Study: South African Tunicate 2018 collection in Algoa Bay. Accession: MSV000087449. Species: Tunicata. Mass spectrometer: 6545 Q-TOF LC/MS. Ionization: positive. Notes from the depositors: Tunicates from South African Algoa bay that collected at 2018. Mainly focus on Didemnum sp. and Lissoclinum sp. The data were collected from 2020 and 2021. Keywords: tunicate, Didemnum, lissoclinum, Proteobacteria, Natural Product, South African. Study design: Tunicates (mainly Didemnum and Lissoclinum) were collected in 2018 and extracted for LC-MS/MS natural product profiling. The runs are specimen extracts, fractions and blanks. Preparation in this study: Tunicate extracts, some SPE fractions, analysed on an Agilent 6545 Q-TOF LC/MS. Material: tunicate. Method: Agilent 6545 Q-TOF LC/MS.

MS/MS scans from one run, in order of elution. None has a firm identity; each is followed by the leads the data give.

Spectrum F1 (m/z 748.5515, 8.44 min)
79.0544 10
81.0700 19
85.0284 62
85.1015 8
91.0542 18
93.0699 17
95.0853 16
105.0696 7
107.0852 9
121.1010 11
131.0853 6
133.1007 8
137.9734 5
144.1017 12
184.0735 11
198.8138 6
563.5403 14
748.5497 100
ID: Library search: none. Formula candidates: C40H79NO9P+ (score 0.22, explains 96%); C47H74NO6+ (score 0.12, explains 92%); C40H78NO11+ (score 0.11, explains 92%). Small ions: 133.1007 C10H13+, 131.0853 C10H11+, 121.1010 C9H13+, 107.0852 C8H11+, 105.0696 C8H9+, 95.0853 C7H11+, 93.0699 C7H9+, 91.0542 C7H7+, 85.1015 C6H13+, 85.0284 C4H5O2+, 81.0700 C6H9+, 79.0544 C6H7+. Often a marker: 91.0542 (benzyl or tropylium); isomers are possible.

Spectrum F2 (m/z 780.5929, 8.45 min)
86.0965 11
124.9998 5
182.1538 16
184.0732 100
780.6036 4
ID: The ion is C45H83NO7P+. A better scan would help confirm this. (p = 0.93).
Annotated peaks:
m/z 86.0965 C5H12N+
m/z 124.9998 C2H6O4P+
m/z 182.1538 C11H20NO+

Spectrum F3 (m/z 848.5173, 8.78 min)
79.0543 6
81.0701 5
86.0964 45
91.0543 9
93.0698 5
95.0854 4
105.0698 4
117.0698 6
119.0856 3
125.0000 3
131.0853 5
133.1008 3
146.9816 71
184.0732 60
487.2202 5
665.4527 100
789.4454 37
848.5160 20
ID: Likely formula C48H76NO8P ([M+Na]+, ion C48H76NNaO8P+). (p = 0.94).
Annotated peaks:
m/z 79.0543 C6H7+
m/z 81.0701 C6H9+
m/z 86.0964 C5H12N+
m/z 91.0543 C7H7+
m/z 93.0698 C7H9+
m/z 117.0698 C9H9+
m/z 131.0853 C10H11+
m/z 146.9816 C2H5NaO4P+
m/z 487.2202 C25H37NaO6P+
m/z 789.4454 C45H67NaO8P+ (loss of C3H9N)
m/z 848.5160 C48H76NNaO8P+ (precursor)
